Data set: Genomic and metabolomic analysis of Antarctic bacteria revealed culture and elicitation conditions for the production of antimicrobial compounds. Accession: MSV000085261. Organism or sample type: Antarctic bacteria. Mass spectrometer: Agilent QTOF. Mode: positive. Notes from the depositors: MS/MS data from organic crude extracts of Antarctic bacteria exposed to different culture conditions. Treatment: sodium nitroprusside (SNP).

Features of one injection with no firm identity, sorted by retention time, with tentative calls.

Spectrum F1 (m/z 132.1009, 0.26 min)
MAJOR, over 25%: 58.065 [C3H8N+ (C3H6O2 lost)] / 59.072 / 60.081 [C3H10N+ (C3H4O2 lost)] / 73.028 [C3H5O2+ (C3H9N lost)] / 132.101 [precursor]
MINOR, up to 25%: 79.018 / 79.055 [C6H7+ (2 H2O + NH3 lost)] / 79.946 / 88.021 / 92.898 / 93.924 / 98.060 / 106.071 / 107.046 / 116.066
Interpretation: C6H14NO2+; most likely C6H13NO2 as [M+H]+. No structure assigned.
Possible structures for C6H13NO2 [M+H]+ (probability): Beta-alanine betaine, C[N+](C)(C)CCC(=O)[O-], p=55%; other, p=45%

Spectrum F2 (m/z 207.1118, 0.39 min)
MAJOR, over 25%: 176.068 [C10H10NO2+ (CH5N lost)]
MINOR, up to 25%: 145.050 / 175.062 / 177.068
Interpretation: C11H15N2O2+; most likely C11H14N2O2 as [M+H]+. No structure assigned.

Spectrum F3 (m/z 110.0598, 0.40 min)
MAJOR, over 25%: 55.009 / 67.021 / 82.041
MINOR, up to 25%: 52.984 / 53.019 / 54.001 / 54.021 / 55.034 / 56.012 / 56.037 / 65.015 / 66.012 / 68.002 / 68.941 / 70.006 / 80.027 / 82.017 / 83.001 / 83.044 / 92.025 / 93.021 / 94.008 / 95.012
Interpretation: Composition C6H8NO+; not identified further.

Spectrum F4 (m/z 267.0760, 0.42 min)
MAJOR, over 25%: 267.076 [precursor]
MINOR, up to 25%: 153.055 [C8H9O3+] / 176.050 [C8H11NNaS+ (C2H5NO3 lost)] / 192.094 / 203.077 [C9H12N2NaO2+ (CH4OS lost)] / 204.074 / 204.090 / 210.071 / 236.086 / 242.101 / 252.051
Interpretation: Tentative composition C10H16N2NaO3S+. This scan alone may not settle the call.
Possible structures for C10H16N2O3S [M+Na]+ (probability): Cyclo(L-Pro-OMet), C[S+]([O-])CCC1NC(=O)C2CCCN2C1=O, p=26%; other, p=74%

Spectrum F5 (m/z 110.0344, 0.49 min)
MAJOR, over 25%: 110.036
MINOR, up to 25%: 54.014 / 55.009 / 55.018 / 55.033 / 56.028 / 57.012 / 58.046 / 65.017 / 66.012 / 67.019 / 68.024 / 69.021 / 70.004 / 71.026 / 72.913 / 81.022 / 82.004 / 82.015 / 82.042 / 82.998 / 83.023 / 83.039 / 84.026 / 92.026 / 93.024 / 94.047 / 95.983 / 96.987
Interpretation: Tentative composition C4H4N3O+. This scan alone may not settle the call.

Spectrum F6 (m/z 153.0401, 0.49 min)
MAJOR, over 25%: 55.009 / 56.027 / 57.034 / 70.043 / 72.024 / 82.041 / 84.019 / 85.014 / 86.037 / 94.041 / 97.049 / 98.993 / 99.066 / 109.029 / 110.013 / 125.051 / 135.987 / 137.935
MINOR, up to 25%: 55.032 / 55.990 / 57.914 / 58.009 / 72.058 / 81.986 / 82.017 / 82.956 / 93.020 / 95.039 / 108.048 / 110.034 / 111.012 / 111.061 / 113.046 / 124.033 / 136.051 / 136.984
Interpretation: Neutral losses: HNCO to 110.034, C2H4O2 to 93.020. Small ions: 97.049 C3H5N4+.

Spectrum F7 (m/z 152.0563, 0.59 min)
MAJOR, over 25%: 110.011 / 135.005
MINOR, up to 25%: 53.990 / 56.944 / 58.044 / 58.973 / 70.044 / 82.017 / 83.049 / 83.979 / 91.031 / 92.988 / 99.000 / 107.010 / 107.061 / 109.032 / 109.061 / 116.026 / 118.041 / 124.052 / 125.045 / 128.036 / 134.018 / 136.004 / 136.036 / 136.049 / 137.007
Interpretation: Composition C5H6N5O+; not identified further. This scan alone may not settle the call. Some main peaks are unassigned, so the spectrum may be mixed.

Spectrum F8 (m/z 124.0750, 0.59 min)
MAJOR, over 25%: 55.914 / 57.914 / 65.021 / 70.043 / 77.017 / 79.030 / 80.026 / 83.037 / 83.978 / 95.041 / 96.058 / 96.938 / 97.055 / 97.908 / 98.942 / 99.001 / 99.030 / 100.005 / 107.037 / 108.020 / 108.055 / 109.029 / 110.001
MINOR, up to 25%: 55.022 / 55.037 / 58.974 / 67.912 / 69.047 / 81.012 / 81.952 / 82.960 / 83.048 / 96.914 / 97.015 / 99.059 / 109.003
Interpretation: Tentative composition C7H10NO+.
